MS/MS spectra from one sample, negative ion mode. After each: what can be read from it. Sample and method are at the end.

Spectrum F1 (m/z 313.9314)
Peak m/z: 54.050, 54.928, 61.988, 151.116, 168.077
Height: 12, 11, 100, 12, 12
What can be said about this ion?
Tentative formulas, best first: C7H6BrFNO7- (42% of fragment height). Observed at 821 s. Collision energy 77.

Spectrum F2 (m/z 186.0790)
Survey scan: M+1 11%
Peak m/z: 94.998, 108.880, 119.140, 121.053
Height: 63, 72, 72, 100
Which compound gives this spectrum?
The ion is C9H8N5-. This scan alone may not settle the call. Much of the strong signal is not assigned to this ion. Observed at 1118 s. Collision energy 77.

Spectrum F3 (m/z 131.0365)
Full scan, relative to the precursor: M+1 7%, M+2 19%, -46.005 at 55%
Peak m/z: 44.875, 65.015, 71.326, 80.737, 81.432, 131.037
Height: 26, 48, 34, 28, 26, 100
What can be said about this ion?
Ion formula probably C6H3N4-. Another ion of the same compound would help confirm this. Observed at 1119 s. Collision energy 77.

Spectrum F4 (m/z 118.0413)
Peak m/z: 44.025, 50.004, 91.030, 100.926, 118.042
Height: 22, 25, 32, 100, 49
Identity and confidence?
Ion formula probably C6H4N3-. This scan alone may not settle the call. The spectrum may be mixed. Observed at 1120 s. Collision energy 77.

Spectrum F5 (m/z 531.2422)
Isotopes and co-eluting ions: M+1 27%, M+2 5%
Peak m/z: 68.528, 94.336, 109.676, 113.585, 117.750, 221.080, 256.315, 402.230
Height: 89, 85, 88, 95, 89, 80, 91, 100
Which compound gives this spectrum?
The ion is C21H35N6O10-. This scan alone may not settle the call. Much of the strong signal is not assigned to this ion. Observed at 822 s. Collision energy 77.

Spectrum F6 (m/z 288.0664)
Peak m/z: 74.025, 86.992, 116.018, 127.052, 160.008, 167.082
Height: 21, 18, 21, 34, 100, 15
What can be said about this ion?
Ion formula probably C10H14N3O5S-. This scan alone may not settle the call. (p = 0.75). Observed at 676 s. Collision energy 77.
Assigned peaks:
- 74.025 = C2H4NO2-
- 86.992 = C3H3OS-
- 116.018 = C4H6NOS- (loss of C6H8N2O4)
- 127.052 = C5H7N2O2- (loss of C5H7NO3S)
- 160.008 = C5H6NO3S- (loss of C5H8N2O2)
- 167.082 = C8H11N2O2- (loss of C2H3NO3S)

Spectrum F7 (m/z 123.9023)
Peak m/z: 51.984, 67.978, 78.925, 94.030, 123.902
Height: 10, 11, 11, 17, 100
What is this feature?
Likely inorganic or metal-containing ion. (p = 0.65). Observed at 897 s. Collision energy 77.

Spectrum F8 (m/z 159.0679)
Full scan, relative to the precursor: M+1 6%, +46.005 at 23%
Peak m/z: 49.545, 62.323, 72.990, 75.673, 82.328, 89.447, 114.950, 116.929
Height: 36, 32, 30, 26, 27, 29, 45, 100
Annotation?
Ion formula probably C8H7N4-. Much of the strong signal is not assigned to this ion. Observed at 1119 s. Collision energy 77.

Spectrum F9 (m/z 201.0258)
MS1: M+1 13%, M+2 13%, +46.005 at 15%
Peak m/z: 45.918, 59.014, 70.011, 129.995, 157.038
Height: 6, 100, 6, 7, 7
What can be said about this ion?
Tentative formulas, best first: C5H13O4S2- (50% of fragment height). Observed at 861 s. Collision energy 77.

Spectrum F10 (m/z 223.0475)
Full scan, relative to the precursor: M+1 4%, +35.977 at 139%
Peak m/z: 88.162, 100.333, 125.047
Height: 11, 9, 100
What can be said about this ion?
Ion formula probably C8H7N4O4-. This scan alone may not settle the call. (p = 0.78). Observed at 809 s. Collision energy 77.
Assigned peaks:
- 125.047 = C4H5N4O- (loss of C4H2O3)

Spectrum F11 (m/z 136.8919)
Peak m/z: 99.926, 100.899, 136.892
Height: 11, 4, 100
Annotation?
Likely inorganic or metal-containing ion. This scan alone may not settle the call. (p = 0.78) The spectrum may be mixed. Observed at 757 s. Collision energy 77.

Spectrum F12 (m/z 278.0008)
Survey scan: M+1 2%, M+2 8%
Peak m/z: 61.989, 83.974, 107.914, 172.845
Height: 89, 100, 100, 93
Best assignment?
Likely inorganic or metal-containing ion. (p = 0.65). Observed at 941 s. Collision energy 77.

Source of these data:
Organism: Escherichia coli
Acquired on: Thermo Orbitrap Exploris 240
This injection: dose: 4x MIC; time: 4 h; strain: clinical isolate; material: bacterial cell pellet
Project: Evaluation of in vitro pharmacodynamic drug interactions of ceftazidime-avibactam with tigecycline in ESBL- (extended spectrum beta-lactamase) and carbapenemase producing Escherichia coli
